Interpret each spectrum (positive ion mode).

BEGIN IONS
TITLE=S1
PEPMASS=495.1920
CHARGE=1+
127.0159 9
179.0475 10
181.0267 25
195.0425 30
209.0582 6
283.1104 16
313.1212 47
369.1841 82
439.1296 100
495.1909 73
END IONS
Losses from the precursor: C4H8 to 439.1296. Candidate ion formulas, none certain: C21H37O9P2+ 0.61. Top candidate: [M+H]+ of C21H36O9P2. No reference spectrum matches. tR 238 s.

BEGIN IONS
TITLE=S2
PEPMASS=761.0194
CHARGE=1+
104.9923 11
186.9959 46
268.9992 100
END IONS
Reads as salt cluster ion (C18H27O18Na10+). tR 151 s.

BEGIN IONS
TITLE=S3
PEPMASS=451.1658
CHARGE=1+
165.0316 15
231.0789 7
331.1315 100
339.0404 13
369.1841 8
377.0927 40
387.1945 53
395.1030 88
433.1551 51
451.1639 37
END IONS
Losses from the precursor: H2O to 433.1551, C4H8 to 395.1030. Candidate ion formulas, none certain: C19H33O8P2+ 0.51. Top candidate: [M+H]+ of C19H32O8P2. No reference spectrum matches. tR 231 s.

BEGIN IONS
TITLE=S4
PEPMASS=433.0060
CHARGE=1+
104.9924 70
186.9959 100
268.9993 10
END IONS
Reads as salt cluster ion (C10H15O10Na6+). tR 152 s.

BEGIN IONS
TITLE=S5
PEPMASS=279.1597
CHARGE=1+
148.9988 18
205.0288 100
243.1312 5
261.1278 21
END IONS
Ion formula C16H23O4+; adduct and structure open. This scan alone may not settle the call. Much of the strong signal is not assigned to this ion. tR 238 s.

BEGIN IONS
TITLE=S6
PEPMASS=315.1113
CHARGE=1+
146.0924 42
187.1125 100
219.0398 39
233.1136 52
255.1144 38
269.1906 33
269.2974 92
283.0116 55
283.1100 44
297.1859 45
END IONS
Fragments with one fitting formula: 146.0924 C5H12N3O2+. No formula scored well. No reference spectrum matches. tR 179 s.

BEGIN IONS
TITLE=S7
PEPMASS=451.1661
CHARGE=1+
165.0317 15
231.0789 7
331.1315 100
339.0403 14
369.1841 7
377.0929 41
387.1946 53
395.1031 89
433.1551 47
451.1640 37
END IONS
Losses from the precursor: H2O to 433.1551, C4H8 to 395.1031. Candidate ion formulas, none certain: C19H33O8P2+ 0.31. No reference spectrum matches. tR 212 s.

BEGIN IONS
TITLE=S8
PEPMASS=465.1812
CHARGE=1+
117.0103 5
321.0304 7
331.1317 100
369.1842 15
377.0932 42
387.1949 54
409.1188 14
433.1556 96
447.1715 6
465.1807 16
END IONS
Losses from the precursor: CH4O to 433.1556, C4H8 to 409.1188. Candidate ion formulas, none certain: C20H35O8P2+ 0.58. Top candidate: [M+H]+ of C20H34O8P2. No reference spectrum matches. tR 226 s.

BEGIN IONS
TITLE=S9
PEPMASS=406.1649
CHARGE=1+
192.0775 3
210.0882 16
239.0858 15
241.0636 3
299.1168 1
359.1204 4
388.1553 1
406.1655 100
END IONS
Candidate ion formulas, none certain: C16H28N3O7S+ 0.70. Top candidate: [M+H]+ of C16H27N3O7S. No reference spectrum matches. tR 195 s.

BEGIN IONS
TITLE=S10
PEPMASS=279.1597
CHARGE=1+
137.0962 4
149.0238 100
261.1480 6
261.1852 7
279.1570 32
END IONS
Likely formula C16H22O4 ([M+H]+, ion C16H23O4+). Class: Benzene and substituted derivatives. tR 237 s.
Structure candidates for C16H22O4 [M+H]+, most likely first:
- Dibutyl phthalate, CCCCOC(=O)c1ccccc1C(=O)OCCCC (0.30)
- Diisobutyl phthalate, CC(C)COC(=O)c1ccccc1C(=O)OCC(C)C (0.07)
- MEHP, CCCCC(CC)COC(=O)c1ccccc1C(=O)O (0.05)
- not listed (0.58)

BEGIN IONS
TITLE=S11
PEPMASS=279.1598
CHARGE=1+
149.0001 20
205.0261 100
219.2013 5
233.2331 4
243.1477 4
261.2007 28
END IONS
Ion formula C16H23O4+; adduct and structure open. This scan alone may not settle the call. Much of the strong signal is not assigned to this ion. tR 206 s.

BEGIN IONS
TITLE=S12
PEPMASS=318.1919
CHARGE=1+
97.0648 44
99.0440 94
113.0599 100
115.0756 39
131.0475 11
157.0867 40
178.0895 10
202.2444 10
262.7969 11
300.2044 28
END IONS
Likely formula C15H24O6 ([M+NH4]+, ion C15H28NO6+). tR 226 s.

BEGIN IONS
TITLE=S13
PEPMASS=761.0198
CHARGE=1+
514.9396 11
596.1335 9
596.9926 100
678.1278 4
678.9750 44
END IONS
Reads as salt cluster ion (C18H27O18Na10+). This scan alone may not settle the call. tR 160 s.

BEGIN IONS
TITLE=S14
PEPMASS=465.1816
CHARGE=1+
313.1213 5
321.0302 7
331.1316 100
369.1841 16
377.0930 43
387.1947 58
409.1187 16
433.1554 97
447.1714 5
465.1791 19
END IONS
Losses from the precursor: CH4O to 433.1554, C4H8 to 409.1187. Candidate ion formulas, none certain: C20H35O8P2+ 0.46. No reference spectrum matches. tR 219 s.

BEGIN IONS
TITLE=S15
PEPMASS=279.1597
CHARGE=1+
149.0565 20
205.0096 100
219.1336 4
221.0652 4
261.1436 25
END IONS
Tentative composition C16H23O4+. Much of the strong signal is not assigned to this ion. tR 227 s.

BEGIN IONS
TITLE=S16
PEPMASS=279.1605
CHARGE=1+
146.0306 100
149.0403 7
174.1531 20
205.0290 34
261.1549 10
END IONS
Tentative composition C16H23O4+. This scan alone may not settle the call. Much of the strong signal is not assigned to this ion. tR 185 s.

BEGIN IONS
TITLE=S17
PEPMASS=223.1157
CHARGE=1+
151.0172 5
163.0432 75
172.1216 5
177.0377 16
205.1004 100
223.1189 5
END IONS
Ion formula C13H19OS+; adduct and structure open. This scan alone may not settle the call. Much of the strong signal is not assigned to this ion. tR 234 s.

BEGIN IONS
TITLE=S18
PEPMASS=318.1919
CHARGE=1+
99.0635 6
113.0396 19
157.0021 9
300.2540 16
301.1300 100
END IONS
Ion formula C15H28NO6+; adduct and structure open. This scan alone may not settle the call. Much of the strong signal is not assigned to this ion. tR 226 s.

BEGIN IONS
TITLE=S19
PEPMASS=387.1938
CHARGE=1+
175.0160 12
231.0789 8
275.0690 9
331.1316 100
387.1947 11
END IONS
Losses from the precursor: C4H8 to 331.1316. Candidate ion formulas, none certain: C19H32O6P+ 0.51. Top candidate: [M+H]+ of C19H31O6P. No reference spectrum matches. tR 245 s.

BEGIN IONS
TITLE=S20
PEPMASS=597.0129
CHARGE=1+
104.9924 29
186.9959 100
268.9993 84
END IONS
Reads as salt cluster ion (C14H21O14Na8+). tR 158 s.

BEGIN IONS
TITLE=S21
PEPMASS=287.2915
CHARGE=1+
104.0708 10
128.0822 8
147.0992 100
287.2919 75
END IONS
No formula scored well. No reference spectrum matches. tR 230 s.

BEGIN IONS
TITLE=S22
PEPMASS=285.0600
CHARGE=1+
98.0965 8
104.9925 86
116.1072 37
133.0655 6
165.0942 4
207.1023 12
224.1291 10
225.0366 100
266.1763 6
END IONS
No formula scored well. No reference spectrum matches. tR 155 s.

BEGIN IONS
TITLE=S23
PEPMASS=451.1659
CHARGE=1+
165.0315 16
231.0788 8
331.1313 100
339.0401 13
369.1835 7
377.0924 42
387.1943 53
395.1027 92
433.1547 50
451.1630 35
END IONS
Losses from the precursor: H2O to 433.1547, C4H8 to 395.1027. Candidate ion formulas, none certain: C19H33O8P2+ 0.50. Top candidate: [M+H]+ of C19H32O8P2. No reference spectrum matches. tR 201 s.

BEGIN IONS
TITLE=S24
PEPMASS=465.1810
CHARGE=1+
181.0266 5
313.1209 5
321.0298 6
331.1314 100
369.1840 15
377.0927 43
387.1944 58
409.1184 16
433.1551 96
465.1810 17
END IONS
Losses from the precursor: CH4O to 433.1551, C4H8 to 409.1184. Candidate ion formulas, none certain: C20H35O8P2+ 0.62. Top candidate: [M+H]+ of C20H34O8P2. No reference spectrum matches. tR 244 s.

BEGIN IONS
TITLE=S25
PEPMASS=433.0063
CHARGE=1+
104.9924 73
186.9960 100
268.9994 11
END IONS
Reads as salt cluster ion (C10H15O10Na6+). tR 169 s.

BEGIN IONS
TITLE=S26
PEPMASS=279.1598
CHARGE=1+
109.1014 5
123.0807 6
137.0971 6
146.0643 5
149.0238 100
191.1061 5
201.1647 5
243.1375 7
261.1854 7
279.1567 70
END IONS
Likely formula C16H22O4 ([M+H]+, ion C16H23O4+). Class: Benzene and substituted derivatives. tR 205 s.
Structure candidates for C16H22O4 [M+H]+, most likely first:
- Dibutyl phthalate, CCCCOC(=O)c1ccccc1C(=O)OCCCC (0.27)
- Diisobutyl phthalate, CC(C)COC(=O)c1ccccc1C(=O)OCC(C)C (0.08)
- MEHP, CCCCC(CC)COC(=O)c1ccccc1C(=O)O (0.07)
- Octyl hydrogen phthalate, CCCCCCCCOC(=O)c1ccccc1C(=O)O (0.06)
- not listed (0.52)

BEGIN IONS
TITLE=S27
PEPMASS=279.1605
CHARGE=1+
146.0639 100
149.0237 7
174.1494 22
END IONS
Tentative composition C16H23O4+. This scan alone may not settle the call. Much of the strong signal is not assigned to this ion. tR 184 s.

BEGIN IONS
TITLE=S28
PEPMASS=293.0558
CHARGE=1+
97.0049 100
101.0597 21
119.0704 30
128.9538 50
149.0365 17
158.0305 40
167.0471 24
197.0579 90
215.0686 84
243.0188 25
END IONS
Fragments with one fitting formula: 119.0704 C5H11O3+, 101.0597 C5H9O2+. No formula scored well. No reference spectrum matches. tR 147 s.

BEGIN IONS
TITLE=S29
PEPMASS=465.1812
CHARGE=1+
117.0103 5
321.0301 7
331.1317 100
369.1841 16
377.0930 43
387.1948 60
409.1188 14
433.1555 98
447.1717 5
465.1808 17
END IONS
Losses from the precursor: CH4O to 433.1555, C4H8 to 409.1188. Candidate ion formulas, none certain: C20H35O8P2+ 0.55. Top candidate: [M+H]+ of C20H34O8P2. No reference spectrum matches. tR 234 s.

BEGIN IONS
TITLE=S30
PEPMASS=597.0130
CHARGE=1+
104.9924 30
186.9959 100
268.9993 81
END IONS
Reads as salt cluster ion (C14H21O14Na8+). tR 166 s.

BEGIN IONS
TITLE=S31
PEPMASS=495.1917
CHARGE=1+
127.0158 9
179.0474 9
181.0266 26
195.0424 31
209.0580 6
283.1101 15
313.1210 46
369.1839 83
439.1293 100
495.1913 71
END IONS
Losses from the precursor: C4H8 to 439.1293. Candidate ion formulas, none certain: C21H37O9P2+ 0.78. Top candidate: [M+H]+ of C21H36O9P2. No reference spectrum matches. tR 248 s.

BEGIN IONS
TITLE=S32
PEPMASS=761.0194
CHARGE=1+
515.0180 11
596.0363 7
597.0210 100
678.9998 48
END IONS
Reads as salt cluster ion (C18H27O18Na10+). This scan alone may not settle the call. tR 151 s.

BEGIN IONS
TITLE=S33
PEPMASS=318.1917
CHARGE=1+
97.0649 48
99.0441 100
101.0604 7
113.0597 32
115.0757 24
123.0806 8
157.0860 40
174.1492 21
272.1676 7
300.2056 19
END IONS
Tentative composition C15H28NO6+. tR 220 s.

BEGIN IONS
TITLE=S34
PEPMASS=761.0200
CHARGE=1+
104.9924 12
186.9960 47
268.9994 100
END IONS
Reads as salt cluster ion (C18H27O18Na10+). tR 168 s.

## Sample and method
Organism: Homo sapiens
Mass spectrometer: LTQ Velos ETD
Method: LC-MS/MS lipidomics, positive mode
Clinical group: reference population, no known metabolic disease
Material: cerebrospinal fluid
Dataset: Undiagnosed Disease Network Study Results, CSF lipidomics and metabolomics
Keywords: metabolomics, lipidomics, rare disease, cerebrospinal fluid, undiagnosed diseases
